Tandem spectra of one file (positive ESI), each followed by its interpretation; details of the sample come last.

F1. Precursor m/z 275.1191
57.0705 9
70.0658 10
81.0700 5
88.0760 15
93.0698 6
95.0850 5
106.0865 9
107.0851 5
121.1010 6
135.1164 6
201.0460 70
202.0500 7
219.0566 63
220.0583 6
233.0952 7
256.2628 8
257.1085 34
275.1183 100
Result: Losses from the precursor: H2O to 257.1085, C4H8 to 219.0566. Low-mass fragments fit 135.1164 C10H15+, 121.1010 C9H13+, 107.0851 C8H11+, 106.0865 C4H12NO2+, 93.0698 C7H9+, 88.0760 C4H10NO+, 81.0700 C6H9+, 70.0658 C4H8N+, 57.0705 C4H9+. No confident formula. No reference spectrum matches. Observed at 6.8 min. Collision energy 40.

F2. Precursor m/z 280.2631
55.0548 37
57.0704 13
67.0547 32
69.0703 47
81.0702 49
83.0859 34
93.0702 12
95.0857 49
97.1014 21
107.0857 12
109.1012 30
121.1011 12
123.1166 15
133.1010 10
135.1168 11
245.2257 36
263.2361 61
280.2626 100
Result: The ion is C18H34NO+. (p = 1.00). Observed at 6.8 min. Collision energy 40.
Assigned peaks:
280.2626: precursor
245.2257: C18H29+ (H2O + NH3 lost)
135.1168: C10H15+
133.1010: C10H13+
123.1166: C9H15+
121.1011: C9H13+
109.1012: C8H13+
107.0857: C8H11+
97.1014: C7H13+
95.0857: C7H11+
93.0702: C7H9+
83.0859: C6H11+
81.0702: C6H9+
69.0703: C5H9+
67.0547: C5H7+
57.0704: C4H9+
55.0548: C4H7+

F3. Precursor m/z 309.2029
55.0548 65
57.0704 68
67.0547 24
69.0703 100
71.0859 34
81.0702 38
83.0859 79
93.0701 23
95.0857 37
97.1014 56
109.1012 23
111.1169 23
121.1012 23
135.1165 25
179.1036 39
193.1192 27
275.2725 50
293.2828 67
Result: Low-mass fragments fit 111.1169 C8H15+, 109.1012 C8H13+, 97.1014 C7H13+, 95.0857 C7H11+, 93.0701 C7H9+, 83.0859 C6H11+, 81.0702 C6H9+, 71.0859 C5H11+, 69.0703 C5H9+, 67.0547 C5H7+, 57.0704 C4H9+, 55.0548 C4H7+. No confident formula. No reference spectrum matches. Observed at 6.8 min. Collision energy 40.

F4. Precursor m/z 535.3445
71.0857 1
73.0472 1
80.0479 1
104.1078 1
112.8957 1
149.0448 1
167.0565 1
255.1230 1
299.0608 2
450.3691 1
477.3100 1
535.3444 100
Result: Likely siloxane background ion. (p = 0.95). Observed at 6.8 min. Collision energy 40.

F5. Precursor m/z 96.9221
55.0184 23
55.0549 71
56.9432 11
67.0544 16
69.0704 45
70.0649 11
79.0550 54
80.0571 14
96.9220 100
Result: No confident formula. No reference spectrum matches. Observed at 6.8 min. Collision energy 40.

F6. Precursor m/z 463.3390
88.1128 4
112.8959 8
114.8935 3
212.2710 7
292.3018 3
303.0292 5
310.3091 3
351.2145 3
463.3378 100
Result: Best ion formula, uncertain: C26H48NaO5+. This ion alone may not settle the call. Observed at 6.8 min. Collision energy 40.

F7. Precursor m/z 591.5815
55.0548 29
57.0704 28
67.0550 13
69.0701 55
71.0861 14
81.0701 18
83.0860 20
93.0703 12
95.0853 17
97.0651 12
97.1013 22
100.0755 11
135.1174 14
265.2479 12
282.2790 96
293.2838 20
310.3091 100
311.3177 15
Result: Best ion formula, uncertain: C38H75N2O2+. (p = 0.67). Observed at 6.8 min. Collision energy 40.
Assigned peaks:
293.2838: C20H37O+
282.2790: C18H36NO+
135.1174: C10H15+
100.0755: C5H10NO+
97.1013: C7H13+
97.0651: C6H9O+
95.0853: C7H11+
93.0703: C7H9+
83.0860: C6H11+
81.0701: C6H9+
71.0861: C5H11+
69.0701: C5H9+
67.0550: C5H7+
57.0704: C4H9+
55.0548: C4H7+

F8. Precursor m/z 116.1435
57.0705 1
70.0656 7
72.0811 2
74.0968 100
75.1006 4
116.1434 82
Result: Likely formula C7H17N ([M+H]+, ion C7H18N+). (p = 0.89). Observed at 6.8 min. Collision energy 40.
Assigned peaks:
116.1434: precursor
74.0968: C4H12N+ (C3H6 lost)
Ranked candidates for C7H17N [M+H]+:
Butylisopropylamine, CCCCNC(C)C, p=0.17
methanidyl(dipropyl)azanium, [CH2-][NH+](CCC)CCC, p=0.03
none of these, p=0.80

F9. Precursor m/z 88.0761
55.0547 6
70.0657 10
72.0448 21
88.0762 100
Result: Likely formula C4H9NO ([M+H]+, ion C4H10NO+). (p = 0.75) The spectrum may be mixed. Observed at 6.8 min. Collision energy 40.
Assigned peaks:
88.0762: precursor
72.0448: C3H6NO+ (CH4 lost)
70.0657: C4H8N+ (H2O lost)
Ranked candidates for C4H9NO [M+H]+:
Dimethylacetamide, CC(=O)N(C)C, p=0.34
Butyramide, CCCC(N)=O, p=0.14
Isobutyramide, CC(C)C(N)=O, p=0.11
3-aminobut-3-en-1-ol, C=C(N)CCO, p=0.04
3-iminobutan-1-ol, CC(=N)CCO, p=0.04
none of these, p=0.33

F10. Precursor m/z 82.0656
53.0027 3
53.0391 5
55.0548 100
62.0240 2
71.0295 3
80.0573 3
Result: Best ion formula, uncertain: C5H8N+. (p = 0.64). Observed at 6.8 min. Collision energy 40.
Assigned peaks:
55.0548: C4H7+ (HCN lost)
53.0391: C4H5+ (CH3N lost)

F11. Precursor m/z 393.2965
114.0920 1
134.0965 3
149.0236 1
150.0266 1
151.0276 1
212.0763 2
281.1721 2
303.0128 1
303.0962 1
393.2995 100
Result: The ion is C22H42NaO4+. A better scan would help confirm this. Observed at 6.8 min. Collision energy 40.

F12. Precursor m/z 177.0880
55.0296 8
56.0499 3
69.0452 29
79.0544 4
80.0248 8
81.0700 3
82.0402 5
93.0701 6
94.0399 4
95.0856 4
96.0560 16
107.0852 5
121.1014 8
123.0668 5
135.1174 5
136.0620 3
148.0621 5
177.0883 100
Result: Likely formula C7H8N6 ([M+H]+, ion C7H9N6+). (p = 0.79). Observed at 6.7 min. Collision energy 40.
Assigned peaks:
177.0883: precursor
148.0621: C6H6N5+ (CH3N lost)
136.0620: C5H6N5+ (C2H3N lost)
123.0668: C5H7N4+ (C2H2N2 lost)
96.0560: C4H6N3+ (C3H3N3 lost)
94.0399: C4H4N3+ (C3H5N3 lost)
82.0402: C3H4N3+ (C4H5N3 lost)
80.0248: C3H2N3+ (C4H7N3 lost)
69.0452: C3H5N2+
56.0499: C3H6N+
55.0296: C2H3N2+

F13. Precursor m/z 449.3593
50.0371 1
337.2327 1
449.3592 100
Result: The ion is C26H50NaO4+. A better scan would help confirm this. Observed at 6.8 min. Collision energy 40.

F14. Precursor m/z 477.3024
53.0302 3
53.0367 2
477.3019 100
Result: The ion is C22H46NaO9+. This ion alone may not settle the call. Observed at 6.8 min. Collision energy 40.

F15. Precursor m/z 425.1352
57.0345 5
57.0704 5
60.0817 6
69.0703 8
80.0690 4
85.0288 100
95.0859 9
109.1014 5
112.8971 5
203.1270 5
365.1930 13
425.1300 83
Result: Formula candidates: C25H22NaO5+ 0.53. The first would be C25H22O5 as [M+Na]+. If C25H22NaO5+: fragment formulas: 109.1014 C8H13+, 95.0859 C7H11+, 85.0288 C4H5O2+, 69.0703 C5H9+, 57.0704 C4H9+, 57.0345 C3H5O+. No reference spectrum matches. Observed at 6.8 min. Collision energy 40.

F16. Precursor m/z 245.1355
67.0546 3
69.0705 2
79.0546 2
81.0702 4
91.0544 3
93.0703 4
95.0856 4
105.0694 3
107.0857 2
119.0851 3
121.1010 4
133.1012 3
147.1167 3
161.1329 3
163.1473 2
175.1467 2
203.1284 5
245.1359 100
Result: Low-mass fragments fit 161.1329 C12H17+, 147.1167 C11H15+, 133.1012 C10H13+, 121.1010 C9H13+, 119.0851 C9H11+, 107.0857 C8H11+, 95.0856 C7H11+, 93.0703 C7H9+, 91.0544 C7H7+, 81.0702 C6H9+, 79.0546 C6H7+, 69.0705 C5H9+, 67.0546 C5H7+. Possible markers: 91.0544 (benzyl or tropylium). Formula candidates: C10H22NaO5+ 0.19. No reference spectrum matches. Observed at 6.8 min. Collision energy 40.

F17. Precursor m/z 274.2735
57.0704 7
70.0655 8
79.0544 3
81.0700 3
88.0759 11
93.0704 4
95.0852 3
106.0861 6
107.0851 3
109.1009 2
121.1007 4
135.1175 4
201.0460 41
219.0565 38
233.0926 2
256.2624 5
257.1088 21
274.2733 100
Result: The ion is C16H36NO2+. Observed at 6.8 min. Collision energy 40.

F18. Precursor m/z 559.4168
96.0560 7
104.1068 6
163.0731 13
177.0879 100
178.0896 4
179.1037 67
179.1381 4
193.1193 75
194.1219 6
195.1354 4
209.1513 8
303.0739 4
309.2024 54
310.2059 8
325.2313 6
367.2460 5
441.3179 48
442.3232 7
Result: Low-mass fragments fit 104.1068 C5H14NO+, 96.0560 C4H6N3+. Formula candidates: C27H55N6O6+ 0.48. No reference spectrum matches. Observed at 6.8 min. Collision energy 40.

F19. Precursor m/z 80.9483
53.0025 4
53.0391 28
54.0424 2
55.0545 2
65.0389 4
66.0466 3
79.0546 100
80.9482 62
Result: No confident formula. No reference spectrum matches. Observed at 6.8 min. Collision energy 40.

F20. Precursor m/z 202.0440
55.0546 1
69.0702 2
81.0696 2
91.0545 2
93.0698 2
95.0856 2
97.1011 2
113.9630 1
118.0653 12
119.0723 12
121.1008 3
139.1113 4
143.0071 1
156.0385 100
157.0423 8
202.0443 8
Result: The ion is C9H11ClNO2+. The selected precursor is its M+2 isotope peak. Observed at 6.7 min. Collision energy 40.

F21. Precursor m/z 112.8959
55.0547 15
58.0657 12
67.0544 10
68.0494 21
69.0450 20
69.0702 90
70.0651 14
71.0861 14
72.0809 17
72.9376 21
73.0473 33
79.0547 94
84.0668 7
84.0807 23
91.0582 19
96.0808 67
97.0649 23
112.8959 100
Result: No confident formula. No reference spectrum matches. Observed at 6.8 min. Collision energy 40.

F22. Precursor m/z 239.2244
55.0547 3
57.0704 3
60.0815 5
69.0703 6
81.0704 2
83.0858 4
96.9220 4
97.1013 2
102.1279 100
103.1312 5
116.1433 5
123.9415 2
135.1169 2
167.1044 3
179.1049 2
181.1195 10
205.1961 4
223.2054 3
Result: Low-mass fragments fit 116.1433 C7H18N+, 102.1279 C6H16N+, 60.0815 C3H10N+. No confident formula. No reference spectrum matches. Observed at 6.8 min. Collision energy 40.

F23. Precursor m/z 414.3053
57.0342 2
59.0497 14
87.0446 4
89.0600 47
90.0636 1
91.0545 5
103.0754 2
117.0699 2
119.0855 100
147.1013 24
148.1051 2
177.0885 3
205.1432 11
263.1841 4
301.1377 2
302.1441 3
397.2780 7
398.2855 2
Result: Likely formula C19H40O8 ([M+NH4]+, ion C19H44NO8+). (p = 0.77). Observed at 6.8 min. Collision energy 40.
Assigned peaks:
205.1432: C10H21O4+
147.1013: C7H15O3+
119.0855: C9H11+
91.0545: C7H7+
89.0600: C4H9O2+
59.0497: C3H7O+

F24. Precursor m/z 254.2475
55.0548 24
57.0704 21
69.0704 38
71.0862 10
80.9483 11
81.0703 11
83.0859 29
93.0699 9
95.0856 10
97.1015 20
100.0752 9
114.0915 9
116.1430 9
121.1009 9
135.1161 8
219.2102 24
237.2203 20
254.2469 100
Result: Likely formula C16H31NO ([M+H]+, ion C16H32NO+). (p = 0.74). Observed at 6.8 min. Collision energy 40.
Assigned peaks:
254.2469: precursor
219.2102: C16H27+ (H2O + NH3 lost)
135.1161: C10H15+
121.1009: C9H13+
116.1430: C7H18N+
114.0915: C6H12NO+
100.0752: C5H10NO+
97.1015: C7H13+
95.0856: C7H11+
93.0699: C7H9+
83.0859: C6H11+
81.0703: C6H9+
71.0862: C5H11+
69.0704: C5H9+
57.0704: C4H9+
55.0548: C4H7+

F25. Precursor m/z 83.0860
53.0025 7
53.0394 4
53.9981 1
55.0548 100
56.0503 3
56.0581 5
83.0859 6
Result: Losses from the precursor: C2H4 to 55.0548. Low-mass fragments fit 55.0548 C4H7+. No confident formula. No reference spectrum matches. The spectrum may be mixed. Observed at 6.8 min. Collision energy 40.

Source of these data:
Organism: Homo sapiens
Instrument: Thermo Q Exactive HF-X Orbitrap
Method: positive ion mode
Genotype: ESRP1 knockdown (shRNA)
Strain: SNU-668 Erastin-resistant
Material: gastric cancer cells
Sample metadata: treatment: Knockout; sample source: siESRP1_3
Study: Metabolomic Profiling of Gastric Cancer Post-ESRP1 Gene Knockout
